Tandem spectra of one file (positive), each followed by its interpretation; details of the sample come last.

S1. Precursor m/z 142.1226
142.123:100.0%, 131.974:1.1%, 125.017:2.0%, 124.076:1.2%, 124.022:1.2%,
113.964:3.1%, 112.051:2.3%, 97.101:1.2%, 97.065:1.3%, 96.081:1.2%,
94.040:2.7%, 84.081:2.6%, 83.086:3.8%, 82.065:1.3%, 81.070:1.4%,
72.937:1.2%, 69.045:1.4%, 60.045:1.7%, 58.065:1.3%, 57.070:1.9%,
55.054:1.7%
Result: Tentative composition C8H16NO+. Retention time: 208 s.
Annotated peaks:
142.123 = C8H16NO+ (precursor)
97.101 = C7H13+ (CH3NO lost)
97.065 = C6H9O+ (C2H7N lost)
96.081 = C6H10N+ (C2H6O lost)
84.081 = C5H10N+ (C3H6O lost)
83.086 = C6H11+ (C2H5NO lost)
82.065 = C5H8N+ (C3H8O lost)
81.070 = C6H9+ (C2H7NO lost)
60.045 = C2H6NO+ (C6H10 lost)
58.065 = C3H8N+ (C5H8O lost)
57.070 = C4H9+ (C4H7NO lost)
55.054 = C4H7+ (C4H9NO lost)

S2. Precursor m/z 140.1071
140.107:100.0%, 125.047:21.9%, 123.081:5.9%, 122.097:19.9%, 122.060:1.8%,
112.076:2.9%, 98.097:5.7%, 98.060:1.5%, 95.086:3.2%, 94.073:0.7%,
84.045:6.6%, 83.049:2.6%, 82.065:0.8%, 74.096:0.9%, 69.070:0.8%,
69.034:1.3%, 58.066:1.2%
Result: C8H14NO+; most likely C8H13NO as [M+H]+. No structure assigned. Retention time: 519 s.
Annotated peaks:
140.107 = C8H14NO+ (precursor)
123.081 = C8H11O+ (NH3 lost)
122.097 = C8H12N+ (H2O lost)
112.076 = C6H10NO+ (C2H4 lost)
98.097 = C6H12N+ (C2H2O lost)
98.060 = C5H8NO+ (C3H6 lost)
95.086 = C7H11+ (CH3NO lost)
84.045 = C4H6NO+ (C4H8 lost)
83.049 = C5H7O+ (C3H7N lost)
69.034 = C4H5O+ (C4H9N lost)
58.066 = C3H8N+ (C5H6O lost)
Ranked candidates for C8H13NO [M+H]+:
5-imino-3,3-dimethylcyclohexan-1-one, CC1(C)CC(=N)CC(=O)C1: 21%
CC1=CC(=O)CC(C)(C)N1 (in silico): 3%
something else: 76%

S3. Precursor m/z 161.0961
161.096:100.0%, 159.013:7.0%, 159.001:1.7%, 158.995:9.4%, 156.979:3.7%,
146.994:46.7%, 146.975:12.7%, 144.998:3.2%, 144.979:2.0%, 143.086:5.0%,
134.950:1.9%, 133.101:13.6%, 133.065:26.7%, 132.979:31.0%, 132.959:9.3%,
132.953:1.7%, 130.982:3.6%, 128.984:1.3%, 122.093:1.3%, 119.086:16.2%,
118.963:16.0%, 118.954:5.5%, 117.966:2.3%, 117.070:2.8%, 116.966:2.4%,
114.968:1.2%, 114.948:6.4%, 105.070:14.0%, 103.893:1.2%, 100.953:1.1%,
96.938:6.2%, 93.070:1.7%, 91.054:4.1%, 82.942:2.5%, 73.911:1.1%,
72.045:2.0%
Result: Tentative composition C11H13O+. Retention time: 276 s.

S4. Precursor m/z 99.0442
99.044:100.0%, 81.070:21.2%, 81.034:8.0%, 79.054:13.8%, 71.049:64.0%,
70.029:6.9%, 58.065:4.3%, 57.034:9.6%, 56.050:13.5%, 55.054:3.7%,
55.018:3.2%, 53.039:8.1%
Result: C5H7O2+; most likely C5H6O2 as [M+H]+. No structure assigned. Retention time: 291 s.
Annotated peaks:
99.044 = C5H7O2+ (precursor)
81.034 = C5H5O+ (H2O lost)
71.049 = C4H7O+ (CO lost)
57.034 = C3H5O+ (C2H2O lost)
55.054 = C4H7+ (CO2 lost)
55.018 = C3H3O+ (C2H4O lost)
53.039 = C4H5+ (CH2O2 lost)

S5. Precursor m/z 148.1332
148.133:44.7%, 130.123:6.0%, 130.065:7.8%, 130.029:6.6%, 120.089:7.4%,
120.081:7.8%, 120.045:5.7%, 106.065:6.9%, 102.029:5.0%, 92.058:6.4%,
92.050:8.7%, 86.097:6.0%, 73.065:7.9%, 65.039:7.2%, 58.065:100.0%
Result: C7H18NO2+; most likely C7H17NO2 as [M+H]+. No structure assigned. Retention time: 286 s.
Annotated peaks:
148.133 = C7H18NO2+ (precursor)
130.123 = C7H16NO+ (H2O lost)
86.097 = C5H12N+ (C2H6O2 lost)
73.065 = C4H9O+ (C3H9NO lost)
65.039 = C5H5+ (C2H13NO2 lost)
58.065 = C3H8N+ (C4H10O2 lost)
Ranked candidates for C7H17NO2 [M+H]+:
3-(3-hydroxypropylamino)butan-2-ol, CC(O)C(C)NCCCO: 10%
something else: 90%

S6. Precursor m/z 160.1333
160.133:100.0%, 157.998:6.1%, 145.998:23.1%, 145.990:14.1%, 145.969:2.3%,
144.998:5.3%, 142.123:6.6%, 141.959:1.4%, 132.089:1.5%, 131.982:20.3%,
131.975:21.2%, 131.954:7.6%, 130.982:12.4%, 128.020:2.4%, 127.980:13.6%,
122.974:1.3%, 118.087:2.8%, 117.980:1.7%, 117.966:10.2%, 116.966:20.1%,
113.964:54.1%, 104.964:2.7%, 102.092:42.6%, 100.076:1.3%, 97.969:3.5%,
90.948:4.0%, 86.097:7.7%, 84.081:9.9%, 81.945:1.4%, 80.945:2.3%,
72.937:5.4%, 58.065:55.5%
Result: Ion formula C8H18NO2+; adduct and structure open. Retention time: 178 s.

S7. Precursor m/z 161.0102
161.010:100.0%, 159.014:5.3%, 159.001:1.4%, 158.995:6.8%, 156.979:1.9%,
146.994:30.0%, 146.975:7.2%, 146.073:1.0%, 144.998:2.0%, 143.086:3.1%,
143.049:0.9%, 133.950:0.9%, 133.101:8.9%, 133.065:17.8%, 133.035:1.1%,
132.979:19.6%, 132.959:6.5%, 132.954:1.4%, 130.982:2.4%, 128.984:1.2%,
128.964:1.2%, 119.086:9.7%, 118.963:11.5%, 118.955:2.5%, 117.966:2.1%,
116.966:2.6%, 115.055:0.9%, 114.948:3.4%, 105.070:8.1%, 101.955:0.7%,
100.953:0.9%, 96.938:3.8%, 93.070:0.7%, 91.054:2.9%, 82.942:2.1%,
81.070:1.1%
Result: Precursor loses C2H4 to 132.979, C3H6 to 118.963. Retention time: 383 s.

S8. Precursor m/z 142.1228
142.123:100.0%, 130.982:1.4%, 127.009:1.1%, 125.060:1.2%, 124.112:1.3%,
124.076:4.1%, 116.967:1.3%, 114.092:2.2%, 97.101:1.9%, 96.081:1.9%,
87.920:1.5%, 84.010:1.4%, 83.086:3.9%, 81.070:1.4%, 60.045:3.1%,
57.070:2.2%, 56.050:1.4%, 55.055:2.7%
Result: Ion formula C8H16NO+; adduct and structure open. Retention time: 385 s.
Annotated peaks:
142.123 = C8H16NO+ (precursor)
124.112 = C8H14N+ (H2O lost)
114.092 = C6H12NO+ (C2H4 lost)
97.101 = C7H13+ (CH3NO lost)
96.081 = C6H10N+ (C2H6O lost)
83.086 = C6H11+ (C2H5NO lost)
81.070 = C6H9+ (C2H7NO lost)
60.045 = C2H6NO+ (C6H10 lost)
57.070 = C4H9+ (C4H7NO lost)
56.050 = C3H6N+ (C5H10O lost)
55.055 = C4H7+ (C4H9NO lost)
Ranked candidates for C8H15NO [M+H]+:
N-Cyclohexylacetamide, CC(=O)NC1CCCCC1: 25%
3-ethyl-3-methylpiperidin-2-one, CCC1(C)CCCNC1=O: 7%
something else: 68%

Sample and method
Mass spectrometer: Q Exactive HF
Study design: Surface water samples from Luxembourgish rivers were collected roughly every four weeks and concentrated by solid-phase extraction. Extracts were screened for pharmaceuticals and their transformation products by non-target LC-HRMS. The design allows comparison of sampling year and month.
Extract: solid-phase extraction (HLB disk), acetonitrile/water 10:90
Method: LC-HRMS Q Exactive HF, positive mode
Material: river surface water
Setting: river, Luxembourg monitoring
Study: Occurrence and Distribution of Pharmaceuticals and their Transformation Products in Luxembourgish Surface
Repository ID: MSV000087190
